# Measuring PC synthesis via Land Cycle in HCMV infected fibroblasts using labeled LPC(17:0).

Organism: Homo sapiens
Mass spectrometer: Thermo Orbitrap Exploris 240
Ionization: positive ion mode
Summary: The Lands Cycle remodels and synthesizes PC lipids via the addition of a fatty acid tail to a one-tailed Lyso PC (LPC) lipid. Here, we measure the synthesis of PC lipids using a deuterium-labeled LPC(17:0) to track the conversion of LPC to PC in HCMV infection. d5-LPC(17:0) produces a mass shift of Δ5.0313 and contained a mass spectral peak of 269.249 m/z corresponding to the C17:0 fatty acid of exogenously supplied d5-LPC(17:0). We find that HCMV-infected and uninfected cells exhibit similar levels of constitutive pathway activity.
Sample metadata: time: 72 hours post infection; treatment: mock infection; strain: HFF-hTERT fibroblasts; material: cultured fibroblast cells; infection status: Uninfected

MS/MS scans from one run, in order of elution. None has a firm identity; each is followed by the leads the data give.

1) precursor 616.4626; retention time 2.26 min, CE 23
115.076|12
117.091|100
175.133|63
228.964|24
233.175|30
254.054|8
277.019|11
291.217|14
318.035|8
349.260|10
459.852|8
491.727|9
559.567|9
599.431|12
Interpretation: [M+NH4]+ of C30H62O11; probably PPG (10), CC(O)COC(C)COC(C)COC(C)COC(C)COC(C)COC(C)COC(C)COC(C)COC(C)CO or a near isomer. Likely class: Organooxygen compounds. The spectrum may be mixed.
Ranked candidates for C30H62O11 [M+NH4]+: PPG (10), CC(O)COC(C)COC(C)COC(C)COC(C)COC(C)COC(C)COC(C)COC(C)COC(C)CO, p=0.45 | CC(O)COC(C)COC(C)COC(C)COC(C)COCC(C)OCC(C)OCC(C)OCC(C)OCC(C)O, p=0.10 | other, p=0.45
Fragment ions: 115.076 C6H11O2+ | 117.091 C6H13O2+ | 175.133 C9H19O3+ | 233.175 C12H25O4+ | 291.217 C15H31O5+

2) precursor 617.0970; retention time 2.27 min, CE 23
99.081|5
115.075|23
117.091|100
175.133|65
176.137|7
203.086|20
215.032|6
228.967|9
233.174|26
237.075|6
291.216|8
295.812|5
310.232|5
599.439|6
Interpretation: No annotation. The spectrum may be mixed.

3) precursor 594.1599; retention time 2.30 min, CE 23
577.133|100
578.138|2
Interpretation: Tentative composition C30H28NO12+.
Fragment ions: 577.133 C30H25O12+ (NH3 lost)

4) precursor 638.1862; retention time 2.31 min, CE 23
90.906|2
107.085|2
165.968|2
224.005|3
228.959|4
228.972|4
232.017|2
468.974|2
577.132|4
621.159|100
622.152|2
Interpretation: Losses from the precursor: NH3 to 621.159.

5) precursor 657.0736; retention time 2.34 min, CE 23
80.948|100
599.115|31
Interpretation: Reads as inorganic or metal-containing ion. A better scan would help confirm this.

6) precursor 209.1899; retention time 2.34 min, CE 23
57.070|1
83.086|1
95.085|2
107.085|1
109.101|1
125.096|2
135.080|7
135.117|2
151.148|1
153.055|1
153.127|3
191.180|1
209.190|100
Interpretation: Ion formula C14H25O+; adduct and structure open.
Ranked candidates: 2,4,7,9-Tetramethyl-5-decyne-4,7-diol, CC(C)CC(C)(O)C#CC(C)(O)CC(C)C as [M+H-H2O]+, p=0.30 | 1,3a,7,7,7a-pentamethyl-3,4,5,6-tetrahydro-1H-inden-2-one, CC1C(=O)CC2(C)CCCC(C)(C)C12C as [M+H]+, p=0.06 | 2-hexyl-4,4-dimethylcyclohex-2-en-1-one, CCCCCCC1=CC(C)(C)CCC1=O as [M+H]+, p=0.03 | 3-hexyl-5,5-dimethylcyclohex-2-en-1-one, CCCCCCC1=CC(=O)CC(C)(C)C1 as [M+H]+, p=0.03 | other, p=0.58
Fragment ions: 57.070 C4H9+ | 83.086 C6H11+ | 95.085 C7H11+ | 107.085 C8H11+ | 109.101 C8H13+ | 125.096 C8H13O+ (C6H12 lost) | 135.117 C10H15+ (C4H10O lost) | 151.148 C11H19+ (C3H6O lost) | 153.127 C10H17O+ (C4H8 lost) | 191.180 C14H23+ (H2O lost) | 209.190 C14H25O+ precursor

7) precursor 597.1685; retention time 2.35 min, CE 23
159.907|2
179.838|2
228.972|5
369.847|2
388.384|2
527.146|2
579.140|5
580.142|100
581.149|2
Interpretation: Losses from the precursor: NH3 to 580.142. Tentative formulas, best first: C27H33BrF3N4O3+ (58% of fragment height).

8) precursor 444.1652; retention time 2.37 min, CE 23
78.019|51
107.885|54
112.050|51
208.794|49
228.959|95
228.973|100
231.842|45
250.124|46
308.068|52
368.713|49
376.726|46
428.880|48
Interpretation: Tentative composition C23H26NO8+. This ion alone may not settle the call. Some main peaks are unassigned, so the spectrum may be mixed.

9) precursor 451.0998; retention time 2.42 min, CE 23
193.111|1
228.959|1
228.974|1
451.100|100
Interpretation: Tentative composition C22H20NaO9+. This ion alone may not settle the call.

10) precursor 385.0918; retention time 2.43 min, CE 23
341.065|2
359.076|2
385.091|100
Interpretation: Tentatively O=C1OCCOC(=O)c2ccc(cc2)C(=O)OCCOC(=O)c2ccc1cc2 (C20H16O8, [M+H]+).
Ranked candidates for C20H16O8 [M+H]+: O=C1OCCOC(=O)c2ccc(cc2)C(=O)OCCOC(=O)c2ccc1cc2, p=0.61 | O=C1OCCOC(=O)c2cccc(c2)C(=O)OCCOC(=O)c2cccc1c2, p=0.05 | other, p=0.34
Fragment ions: 341.065 C18H13O7+ (C2H4O lost) | 359.076 C18H15O8+ (C2H2 lost) | 385.091 C20H17O8+ precursor

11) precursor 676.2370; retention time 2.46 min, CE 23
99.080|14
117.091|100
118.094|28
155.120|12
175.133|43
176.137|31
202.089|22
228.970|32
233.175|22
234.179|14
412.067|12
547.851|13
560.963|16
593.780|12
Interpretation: No annotation.

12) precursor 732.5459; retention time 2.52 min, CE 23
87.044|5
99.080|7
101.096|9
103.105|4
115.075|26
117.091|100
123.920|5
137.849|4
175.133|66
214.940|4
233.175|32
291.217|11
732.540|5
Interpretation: [M+NH4]+ of C36H74O13, probably PPG (12), CC(O)COC(C)COC(C)COC(C)COC(C)COC(C)COC(C)COC(C)COC(C)COC(C)COC(C)COC(C)CO. Likely class: Organooxygen compounds.
Ranked candidates for C36H74O13 [M+NH4]+: PPG (12), CC(O)COC(C)COC(C)COC(C)COC(C)COC(C)COC(C)COC(C)COC(C)COC(C)COC(C)COC(C)CO, p=0.89 | other, p=0.11
Fragment ions: 87.044 C4H7O2+ | 99.080 C6H11O+ | 101.096 C6H13O+ | 115.075 C6H11O2+ | 117.091 C6H13O2+ | 175.133 C9H19O3+ | 233.175 C12H25O4+ | 291.217 C15H31O5+ | 732.540 C36H78NO13+ precursor

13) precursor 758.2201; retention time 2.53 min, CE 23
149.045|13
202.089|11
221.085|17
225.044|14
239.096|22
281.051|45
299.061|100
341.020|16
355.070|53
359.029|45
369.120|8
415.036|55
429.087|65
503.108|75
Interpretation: No confident match or formula.

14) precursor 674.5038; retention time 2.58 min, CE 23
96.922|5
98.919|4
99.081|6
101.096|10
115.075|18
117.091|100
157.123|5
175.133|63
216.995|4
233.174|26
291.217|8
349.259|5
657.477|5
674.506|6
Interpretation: [M+NH4]+ of C33H68O12, probably PPG (11), CC(O)COC(C)COC(C)COC(C)COC(C)COC(C)COC(C)COC(C)COC(C)COC(C)COC(C)CO. Likely class: Organooxygen compounds.
Ranked candidates for C33H68O12 [M+NH4]+: PPG (11), CC(O)COC(C)COC(C)COC(C)COC(C)COC(C)COC(C)COC(C)COC(C)COC(C)COC(C)CO, p=0.70 | other, p=0.30
Fragment ions: 99.081 C6H11O+ | 101.096 C6H13O+ | 115.075 C6H11O2+ | 117.091 C6H13O2+ | 157.123 C9H17O2+ | 175.133 C9H19O3+ | 233.174 C12H25O4+ | 291.217 C15H31O5+ | 349.259 C18H37O6+ | 657.477 C33H69O12+ (NH3 lost) | 674.506 C33H72NO12+ precursor

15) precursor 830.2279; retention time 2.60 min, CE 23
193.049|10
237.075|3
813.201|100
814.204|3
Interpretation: Tentatively O=C1OCCOCCOC(=O)c2ccc(cc2)C(=O)OCCOC(=O)c2ccc(cc2)C(=O)OCCOC(=O)c2ccc(cc2)C(=O)OCCOC(=O)c2ccc1cc2 (C42H36O17, [M+NH4]+).
Ranked candidates for C42H36O17 [M+NH4]+: O=C1OCCOCCOC(=O)c2ccc(cc2)C(=O)OCCOC(=O)c2ccc(cc2)C(=O)OCCOC(=O)c2ccc(cc2)C(=O)OCCOC(=O)c2ccc1cc2, p=0.54 | other, p=0.46
Fragment ions: 193.049 C10H9O4+ | 813.201 C42H37O17+ (NH3 lost)

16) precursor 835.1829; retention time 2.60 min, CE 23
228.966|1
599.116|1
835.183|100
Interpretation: Ion C42H36NaO17+, likely [M+Na]+ of C42H36O17; structure open. This ion alone may not settle the call.
Fragment ions: 599.116 C30H24NaO12+ | 835.183 C42H36NaO17+ precursor

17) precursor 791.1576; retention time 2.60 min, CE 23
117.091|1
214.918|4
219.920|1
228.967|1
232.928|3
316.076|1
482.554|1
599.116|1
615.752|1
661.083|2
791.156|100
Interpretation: Tentative composition C40H32NaO16+. This ion alone may not settle the call.

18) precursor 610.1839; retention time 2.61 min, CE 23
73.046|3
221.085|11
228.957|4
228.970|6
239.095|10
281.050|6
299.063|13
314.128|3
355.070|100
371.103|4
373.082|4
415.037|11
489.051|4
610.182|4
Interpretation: Reads as siloxane background ion.

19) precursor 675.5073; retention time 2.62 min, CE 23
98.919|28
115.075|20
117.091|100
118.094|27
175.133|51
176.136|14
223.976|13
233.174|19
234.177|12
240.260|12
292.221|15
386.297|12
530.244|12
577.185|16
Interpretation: [M+NH4]+ of C33H68O12, probably PPG (11), CC(O)COC(C)COC(C)COC(C)COC(C)COC(C)COC(C)COC(C)COC(C)COC(C)COC(C)CO. What was isolated is the M+1 isotope of that ion.

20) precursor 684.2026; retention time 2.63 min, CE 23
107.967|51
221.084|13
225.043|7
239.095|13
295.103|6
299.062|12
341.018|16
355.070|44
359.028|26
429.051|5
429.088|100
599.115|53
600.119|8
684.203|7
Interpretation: Reads as siloxane background ion.

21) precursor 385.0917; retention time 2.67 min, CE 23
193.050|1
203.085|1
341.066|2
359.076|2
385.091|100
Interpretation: Tentatively O=C1OCCOC(=O)c2ccc(cc2)C(=O)OCCOC(=O)c2ccc1cc2 (C20H16O8, [M+H]+).
Ranked candidates for C20H16O8 [M+H]+: O=C1OCCOC(=O)c2ccc(cc2)C(=O)OCCOC(=O)c2ccc1cc2, p=0.62 | O=C1OCCOC(=O)c2cccc(c2)C(=O)OCCOC(=O)c2cccc1c2, p=0.05 | other, p=0.33
Fragment ions: 193.050 C10H9O4+ | 203.085 C16H11+ | 341.066 C18H13O7+ (C2H4O lost) | 359.076 C18H15O8+ (C2H2 lost) | 385.091 C20H17O8+ precursor

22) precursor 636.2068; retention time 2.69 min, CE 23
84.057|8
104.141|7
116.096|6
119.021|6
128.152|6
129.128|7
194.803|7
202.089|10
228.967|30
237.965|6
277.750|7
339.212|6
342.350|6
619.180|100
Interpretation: Losses from the precursor: NH3 to 619.180. Tentative formulas, best first: C31H36F2NO9S+ (62% of fragment height).

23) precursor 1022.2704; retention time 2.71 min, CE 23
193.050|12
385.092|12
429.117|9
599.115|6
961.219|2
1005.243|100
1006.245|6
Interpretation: Tentative composition C52H48NO21+. This ion alone may not settle the call.
Fragment ions: 193.050 C10H9O4+ | 385.092 C20H17O8+ | 429.117 C22H21O9+ | 1005.243 C52H45O21+ (NH3 lost)

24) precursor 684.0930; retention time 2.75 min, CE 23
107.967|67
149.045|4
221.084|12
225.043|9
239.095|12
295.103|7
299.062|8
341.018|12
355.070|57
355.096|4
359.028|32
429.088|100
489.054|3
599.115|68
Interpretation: Reads as siloxane background ion.

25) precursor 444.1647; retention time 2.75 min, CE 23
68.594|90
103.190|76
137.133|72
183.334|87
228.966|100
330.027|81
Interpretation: Tentative composition C23H26NO8+. This ion alone may not settle the call. Some main peaks are unassigned, so the spectrum may be mixed.

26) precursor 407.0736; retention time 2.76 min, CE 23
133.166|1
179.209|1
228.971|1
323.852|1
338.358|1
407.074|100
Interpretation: Tentative composition C20H16NaO8+. A better scan would help confirm this.

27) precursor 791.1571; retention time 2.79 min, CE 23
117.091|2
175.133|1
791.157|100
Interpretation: Tentatively O=C1OCCOC(=O)c2ccc(cc2)C(=O)OCCOC(=O)c2ccc1cc2 (C20H16O8, [2M+Na]+). This ion alone may not settle the call.
Fragment ions: 117.091 C6H13O2+ | 791.157 C40H32NaO16+ precursor

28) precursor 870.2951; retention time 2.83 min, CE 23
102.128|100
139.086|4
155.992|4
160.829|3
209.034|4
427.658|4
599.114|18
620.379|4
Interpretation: Tentative composition C46H48NO16+. This ion alone may not settle the call.
Fragment ions: 102.128 C6H16N+

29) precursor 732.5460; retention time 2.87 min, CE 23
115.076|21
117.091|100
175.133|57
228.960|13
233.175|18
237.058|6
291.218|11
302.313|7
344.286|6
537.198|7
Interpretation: [M+NH4]+ of C36H74O13, probably PPG (12), CC(O)COC(C)COC(C)COC(C)COC(C)COC(C)COC(C)COC(C)COC(C)COC(C)COC(C)COC(C)CO. Likely class: Organooxygen compounds.
Ranked candidates for C36H74O13 [M+NH4]+: PPG (12), CC(O)COC(C)COC(C)COC(C)COC(C)COC(C)COC(C)COC(C)COC(C)COC(C)COC(C)COC(C)CO, p=0.87 | other, p=0.13
Fragment ions: 115.076 C6H11O2+ | 117.091 C6H13O2+ | 175.133 C9H19O3+ | 233.175 C12H25O4+
